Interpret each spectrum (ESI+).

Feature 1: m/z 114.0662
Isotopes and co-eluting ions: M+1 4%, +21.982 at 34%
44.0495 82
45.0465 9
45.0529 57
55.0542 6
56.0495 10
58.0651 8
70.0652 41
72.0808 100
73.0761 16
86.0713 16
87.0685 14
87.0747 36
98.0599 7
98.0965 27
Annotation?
Composition C4H8N3O+; not identified further. Much of the strong signal is not assigned to this ion. Retention time: 804 s. Collision energy 35.

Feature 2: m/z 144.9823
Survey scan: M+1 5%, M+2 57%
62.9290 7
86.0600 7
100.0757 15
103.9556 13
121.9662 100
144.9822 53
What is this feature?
Reads as inorganic or metal-containing ion. Confidence 0.80. Retention time: 805 s. Collision energy 35.

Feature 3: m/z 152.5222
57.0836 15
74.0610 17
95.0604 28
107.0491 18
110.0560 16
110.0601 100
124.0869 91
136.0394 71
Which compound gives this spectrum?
No formula scored well. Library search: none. Retention time: 804 s. Collision energy 35.

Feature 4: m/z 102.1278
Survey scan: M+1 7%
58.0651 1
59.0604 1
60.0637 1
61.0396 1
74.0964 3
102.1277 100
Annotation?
C6H16N+; most likely C6H15N as [M+H]+. No structure assigned. Confidence 0.79. Retention time: 801 s. Collision energy 35.
Candidates for C6H15N [M+H]+, with the chance of each: Triethylamine, CCN(CC)CC, p=41% | hexylamine, CCCCCCN, p=13% | other, p=46%
Assigned peaks: 58.0651: C3H8N+ (loss of C3H8) | 74.0964: C4H12N+ (loss of C2H4) | 102.1277: C6H16N+ precursor

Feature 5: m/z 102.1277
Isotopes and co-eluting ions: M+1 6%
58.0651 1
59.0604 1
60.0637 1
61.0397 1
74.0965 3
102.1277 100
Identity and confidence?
C6H16N+; most likely C6H15N as [M+H]+. No structure assigned. Confidence 0.78. Retention time: 804 s. Collision energy 35.
Candidates for C6H15N [M+H]+, with the chance of each: Triethylamine, CCN(CC)CC, p=41% | hexylamine, CCCCCCN, p=13% | other, p=46%
Assigned peaks: 58.0651: C3H8N+ (loss of C3H8) | 74.0965: C4H12N+ (loss of C2H4) | 102.1277: C6H16N+ precursor

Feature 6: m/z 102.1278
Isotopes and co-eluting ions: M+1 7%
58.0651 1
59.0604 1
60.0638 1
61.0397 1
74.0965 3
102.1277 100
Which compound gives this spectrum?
C6H16N+; most likely C6H15N as [M+H]+. No structure assigned. Confidence 0.79. Retention time: 803 s. Collision energy 35.
Candidates for C6H15N [M+H]+, with the chance of each: Triethylamine, CCN(CC)CC, p=41% | hexylamine, CCCCCCN, p=12% | 1,3-Dimethylbutylamine, CC(C)CC(C)N, p=4% | other, p=43%
Assigned peaks: 58.0651: C3H8N+ (loss of C3H8) | 74.0965: C4H12N+ (loss of C2H4) | 102.1277: C6H16N+ precursor

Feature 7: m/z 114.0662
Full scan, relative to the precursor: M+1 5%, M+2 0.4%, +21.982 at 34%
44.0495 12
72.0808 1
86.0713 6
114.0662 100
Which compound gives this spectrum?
C4H8N3O+; most likely C4H7N3O as [M+H]+. No structure assigned. Confidence 0.78. Retention time: 804 s. Collision energy 35.
Candidates for C4H7N3O [M+H]+, with the chance of each: Creatinine, CN1CC(=O)NC1=N, p=30% | other, p=70%
Assigned peaks: 44.0495: C2H6N+ (loss of C2H2N2O) | 86.0713: C3H8N3+ (loss of CO) | 114.0662: C4H8N3O+ precursor

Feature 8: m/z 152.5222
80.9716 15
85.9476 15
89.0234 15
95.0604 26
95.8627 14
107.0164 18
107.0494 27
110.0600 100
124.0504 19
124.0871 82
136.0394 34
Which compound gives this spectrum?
No formula scored well. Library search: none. Retention time: 801 s. Collision energy 35.

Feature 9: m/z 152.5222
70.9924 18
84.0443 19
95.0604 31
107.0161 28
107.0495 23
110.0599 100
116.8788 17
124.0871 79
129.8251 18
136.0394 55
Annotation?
No formula scored well. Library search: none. Retention time: 805 s. Collision energy 35.

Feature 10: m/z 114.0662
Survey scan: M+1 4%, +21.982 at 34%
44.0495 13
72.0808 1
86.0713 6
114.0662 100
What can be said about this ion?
C4H8N3O+; most likely C4H7N3O as [M+H]+. No structure assigned. Confidence 0.82. Retention time: 805 s. Collision energy 35.
Candidates for C4H7N3O [M+H]+, with the chance of each: Creatinine, CN1CC(=O)NC1=N, p=30% | other, p=70%
Assigned peaks: 44.0495: C2H6N+ (loss of C2H2N2O) | 86.0713: C3H8N3+ (loss of CO) | 114.0662: C4H8N3O+ precursor

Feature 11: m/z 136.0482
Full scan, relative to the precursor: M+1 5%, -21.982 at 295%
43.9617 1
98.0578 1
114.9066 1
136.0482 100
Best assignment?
Composition C4H7N3NaO+; not identified further. Another ion of the same compound would help confirm this. Retention time: 805 s. Collision energy 35.

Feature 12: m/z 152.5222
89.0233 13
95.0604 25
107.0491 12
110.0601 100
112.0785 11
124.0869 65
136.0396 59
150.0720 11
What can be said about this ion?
No formula scored well. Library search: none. Retention time: 806 s. Collision energy 35.

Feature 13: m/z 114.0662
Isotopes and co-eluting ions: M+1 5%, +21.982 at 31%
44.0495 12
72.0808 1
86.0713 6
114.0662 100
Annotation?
C4H8N3O+; most likely C4H7N3O as [M+H]+. No structure assigned. Confidence 0.79. Retention time: 802 s. Collision energy 35.
Candidates for C4H7N3O [M+H]+, with the chance of each: Creatinine, CN1CC(=O)NC1=N, p=30% | other, p=70%
Assigned peaks: 44.0495: C2H6N+ (loss of C2H2N2O) | 86.0713: C3H8N3+ (loss of CO) | 114.0662: C4H8N3O+ precursor

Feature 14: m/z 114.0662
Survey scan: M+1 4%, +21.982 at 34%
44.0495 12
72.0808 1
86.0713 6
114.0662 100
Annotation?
C4H8N3O+; most likely C4H7N3O as [M+H]+. No structure assigned. Confidence 0.82. Retention time: 801 s. Collision energy 35.
Candidates for C4H7N3O [M+H]+, with the chance of each: Creatinine, CN1CC(=O)NC1=N, p=31% | other, p=69%
Assigned peaks: 44.0495: C2H6N+ (loss of C2H2N2O) | 86.0713: C3H8N3+ (loss of CO) | 114.0662: C4H8N3O+ precursor

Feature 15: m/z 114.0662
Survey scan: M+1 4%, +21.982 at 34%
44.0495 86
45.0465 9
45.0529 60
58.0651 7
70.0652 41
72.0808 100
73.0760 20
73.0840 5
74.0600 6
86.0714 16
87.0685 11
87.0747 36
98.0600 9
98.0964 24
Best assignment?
Composition C4H8N3O+; not identified further. Much of the strong signal is not assigned to this ion. Retention time: 802 s. Collision energy 35.

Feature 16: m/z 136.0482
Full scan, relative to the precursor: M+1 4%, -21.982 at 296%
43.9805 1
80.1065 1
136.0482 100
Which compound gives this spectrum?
Composition C4H7N3NaO+; not identified further. Another ion of the same compound would help confirm this. Retention time: 804 s. Collision energy 35.

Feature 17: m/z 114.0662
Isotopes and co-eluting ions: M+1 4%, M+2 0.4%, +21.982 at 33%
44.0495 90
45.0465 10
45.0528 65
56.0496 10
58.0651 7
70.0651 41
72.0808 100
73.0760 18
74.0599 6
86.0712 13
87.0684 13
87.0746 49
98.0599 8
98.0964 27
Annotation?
Composition C4H8N3O+; not identified further. Much of the strong signal is not assigned to this ion. Retention time: 801 s. Collision energy 35.

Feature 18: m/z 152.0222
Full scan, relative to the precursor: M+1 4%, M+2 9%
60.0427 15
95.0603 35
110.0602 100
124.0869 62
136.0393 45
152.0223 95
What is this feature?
Composition C4H7KN3O+; not identified further. Another ion of the same compound would help confirm this. Retention time: 803 s. Collision energy 35.

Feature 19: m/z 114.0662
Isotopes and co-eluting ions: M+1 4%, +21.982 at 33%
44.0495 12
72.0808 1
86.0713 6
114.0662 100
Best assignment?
C4H8N3O+; most likely C4H7N3O as [M+H]+. No structure assigned. Confidence 0.80. Retention time: 806 s. Collision energy 35.
Candidates for C4H7N3O [M+H]+, with the chance of each: Creatinine, CN1CC(=O)NC1=N, p=30% | other, p=70%
Assigned peaks: 44.0495: C2H6N+ (loss of C2H2N2O) | 86.0713: C3H8N3+ (loss of CO) | 114.0662: C4H8N3O+ precursor

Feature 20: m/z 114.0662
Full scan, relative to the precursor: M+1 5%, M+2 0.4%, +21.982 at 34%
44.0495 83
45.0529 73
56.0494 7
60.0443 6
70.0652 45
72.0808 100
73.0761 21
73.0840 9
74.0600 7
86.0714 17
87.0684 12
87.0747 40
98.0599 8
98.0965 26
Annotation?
Composition C4H8N3O+; not identified further. Much of the strong signal is not assigned to this ion. Retention time: 805 s. Collision energy 35.

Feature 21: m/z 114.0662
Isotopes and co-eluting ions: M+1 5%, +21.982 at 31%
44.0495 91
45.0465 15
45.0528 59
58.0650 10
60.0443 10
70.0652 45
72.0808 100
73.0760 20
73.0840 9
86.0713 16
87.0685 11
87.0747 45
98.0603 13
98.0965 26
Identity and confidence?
Composition C4H8N3O+; not identified further. Much of the strong signal is not assigned to this ion. Retention time: 803 s. Collision energy 35.

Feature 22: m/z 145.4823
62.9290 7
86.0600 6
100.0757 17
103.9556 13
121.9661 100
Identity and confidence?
No formula scored well. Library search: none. Retention time: 804 s. Collision energy 35.

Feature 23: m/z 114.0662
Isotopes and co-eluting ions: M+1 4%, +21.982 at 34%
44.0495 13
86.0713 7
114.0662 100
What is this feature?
C4H8N3O+; most likely C4H7N3O as [M+H]+. No structure assigned. Confidence 0.82. Retention time: 803 s. Collision energy 35.
Candidates for C4H7N3O [M+H]+, with the chance of each: Creatinine, CN1CC(=O)NC1=N, p=30% | other, p=70%
Assigned peaks: 44.0495: C2H6N+ (loss of C2H2N2O) | 86.0713: C3H8N3+ (loss of CO) | 114.0662: C4H8N3O+ precursor

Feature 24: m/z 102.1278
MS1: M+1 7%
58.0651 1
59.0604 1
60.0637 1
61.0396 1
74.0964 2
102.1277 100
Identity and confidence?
C6H16N+; most likely C6H15N as [M+H]+. No structure assigned. Retention time: 805 s. Collision energy 35.

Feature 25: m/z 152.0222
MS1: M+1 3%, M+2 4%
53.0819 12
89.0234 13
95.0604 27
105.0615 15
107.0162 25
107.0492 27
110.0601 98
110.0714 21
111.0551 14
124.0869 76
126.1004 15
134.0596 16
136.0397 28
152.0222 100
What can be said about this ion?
Composition C4H7KN3O+; not identified further. Another ion of the same compound would help confirm this. Retention time: 802 s. Collision energy 35.

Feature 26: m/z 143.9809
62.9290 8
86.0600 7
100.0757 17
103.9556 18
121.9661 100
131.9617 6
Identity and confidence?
Reads as inorganic or metal-containing ion. Confidence 0.80. The spectrum may be mixed. Retention time: 803 s. Collision energy 35.

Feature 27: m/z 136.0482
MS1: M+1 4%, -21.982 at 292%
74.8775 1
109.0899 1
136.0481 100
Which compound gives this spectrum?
Composition C4H7N3NaO+; not identified further. Another ion of the same compound would help confirm this. Retention time: 805 s. Collision energy 35.

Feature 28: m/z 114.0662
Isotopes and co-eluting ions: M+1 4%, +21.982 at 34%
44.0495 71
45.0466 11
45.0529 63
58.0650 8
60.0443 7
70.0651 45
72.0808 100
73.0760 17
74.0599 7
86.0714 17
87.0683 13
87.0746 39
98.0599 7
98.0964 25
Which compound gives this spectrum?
Composition C4H8N3O+; not identified further. Much of the strong signal is not assigned to this ion. Retention time: 806 s. Collision energy 35.

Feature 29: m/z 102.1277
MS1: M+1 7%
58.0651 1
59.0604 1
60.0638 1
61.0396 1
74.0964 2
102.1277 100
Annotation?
C6H16N+; most likely C6H15N as [M+H]+. No structure assigned. Confidence 0.78. Retention time: 802 s. Collision energy 35.
Candidates for C6H15N [M+H]+, with the chance of each: Triethylamine, CCN(CC)CC, p=41% | hexylamine, CCCCCCN, p=14% | 1,3-Dimethylbutylamine, CC(C)CC(C)N, p=4% | other, p=41%
Assigned peaks: 58.0651: C3H8N+ (loss of C3H8) | 74.0964: C4H12N+ (loss of C2H4) | 102.1277: C6H16N+ precursor

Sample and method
Instrument: Thermo Orbitrap Exploris 480
Study design: Urine metabolite profiling of men at baseline altitude and after a month at high altitude to find metabolic changes caused by hypobaric hypoxia.
Sample: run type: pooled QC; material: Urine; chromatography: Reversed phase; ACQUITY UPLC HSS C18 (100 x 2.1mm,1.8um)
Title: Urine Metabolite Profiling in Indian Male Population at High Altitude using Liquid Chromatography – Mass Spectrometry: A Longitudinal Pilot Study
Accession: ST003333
